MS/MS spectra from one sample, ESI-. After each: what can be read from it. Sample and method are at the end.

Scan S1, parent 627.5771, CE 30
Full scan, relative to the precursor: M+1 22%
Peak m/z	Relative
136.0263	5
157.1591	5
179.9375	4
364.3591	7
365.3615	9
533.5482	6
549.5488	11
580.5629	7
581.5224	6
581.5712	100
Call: Likely inorganic or metal-containing ion. Confidence 0.80. RT = 12.6 min

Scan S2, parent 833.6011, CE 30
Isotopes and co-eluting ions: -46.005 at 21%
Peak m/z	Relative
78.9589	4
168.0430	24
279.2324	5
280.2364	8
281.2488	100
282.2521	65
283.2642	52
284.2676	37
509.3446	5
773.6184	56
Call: Tentative composition C44H86N2O10P-. This ion alone may not settle the call. Confidence 0.66. RT = 12.6 min.
Annotated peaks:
283.2642 C18H35O2-
281.2488 C18H33O2-
279.2324 C18H31O2-
168.0430 C4H11NO4P-
78.9589 O3P-

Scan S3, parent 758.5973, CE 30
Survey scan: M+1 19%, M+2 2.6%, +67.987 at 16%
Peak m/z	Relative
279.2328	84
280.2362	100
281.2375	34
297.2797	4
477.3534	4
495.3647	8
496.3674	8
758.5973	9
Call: Tentative composition C43H83NO7P-. The selected precursor is its M+2 isotope peak. RT = 12.6 min

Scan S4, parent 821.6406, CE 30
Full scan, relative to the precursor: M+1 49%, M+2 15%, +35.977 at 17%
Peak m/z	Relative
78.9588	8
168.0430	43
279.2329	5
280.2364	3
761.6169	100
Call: Likely the lipid SM 38:0;O3 (C43H89N2O7P, [M+HCOO]-). Confidence 0.75. RT = 12.6 min.
Annotated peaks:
761.6169 C42H86N2O7P- (loss of C2H4O2)
279.2329 C18H31O2-
168.0430 C4H11NO4P-
78.9588 O3P-

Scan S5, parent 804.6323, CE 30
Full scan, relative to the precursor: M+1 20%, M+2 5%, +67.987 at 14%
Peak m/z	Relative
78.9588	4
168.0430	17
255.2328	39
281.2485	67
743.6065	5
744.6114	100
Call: [M+HCOO]- of SM 38:1;O2, C43H87N2O6P. The selected precursor is its M+1 isotope peak. Confidence 0.92. RT = 12.7 min

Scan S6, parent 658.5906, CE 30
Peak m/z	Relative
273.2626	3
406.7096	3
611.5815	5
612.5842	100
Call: Ion formula C39H78NO6-; adduct and structure open. The selected precursor is its M+2 isotope peak. RT = 12.7 min

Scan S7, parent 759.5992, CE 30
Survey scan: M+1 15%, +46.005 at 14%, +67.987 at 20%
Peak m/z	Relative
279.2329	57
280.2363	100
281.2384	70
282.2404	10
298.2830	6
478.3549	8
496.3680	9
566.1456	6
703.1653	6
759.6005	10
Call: Tentative composition C42H84N2O7P-. This ion alone may not settle the call. RT = 12.7 min

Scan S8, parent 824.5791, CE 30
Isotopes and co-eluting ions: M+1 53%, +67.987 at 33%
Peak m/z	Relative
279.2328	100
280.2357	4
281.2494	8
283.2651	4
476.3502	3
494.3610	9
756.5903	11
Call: Likely the lipid PE O-38:2 (C43H84NO7P, [M-H+HCOONa]-). This ion alone may not settle the call. Confidence 0.83. RT = 12.7 min.
Annotated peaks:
494.3610 C25H53NO6P-
281.2494 C18H33O2-
279.2328 C18H31O2-

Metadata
Organism: Helicoverpa armigera
Acquired on: Thermo Fusion Tribrid Orbitrap
Run details: method: negative mode; treatment: artificial diet with rCanPI-7 protease inhibitor; medium: artificial diet; material: whole larvae; time: early response (0.5-6 h); chromatography: Reversed phase; ACQUITY UPLC HSS T3 (100 x 2.1mm,1.8um)
Title: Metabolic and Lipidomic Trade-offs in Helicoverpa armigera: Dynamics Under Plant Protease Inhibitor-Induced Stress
